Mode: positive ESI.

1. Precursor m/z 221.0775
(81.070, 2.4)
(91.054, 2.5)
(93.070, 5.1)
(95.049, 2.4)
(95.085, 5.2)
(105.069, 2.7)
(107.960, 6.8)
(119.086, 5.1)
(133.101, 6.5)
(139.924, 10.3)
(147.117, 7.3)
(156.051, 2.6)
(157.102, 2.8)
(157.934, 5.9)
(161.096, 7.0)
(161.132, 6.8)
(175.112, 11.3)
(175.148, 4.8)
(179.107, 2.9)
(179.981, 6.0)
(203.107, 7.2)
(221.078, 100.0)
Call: Best ion formula, uncertain: C10H14NaO4+. This scan alone may not settle the call. RT = 3.6 min

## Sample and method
Source: Equus quagga boehmi
Mass spectrometer: Q Exactive
Method: LC-MS/MS, Q Exactive, DDA
Material: feces
Extract: 50% methanol
Study: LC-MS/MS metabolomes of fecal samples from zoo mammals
Tags: Feces
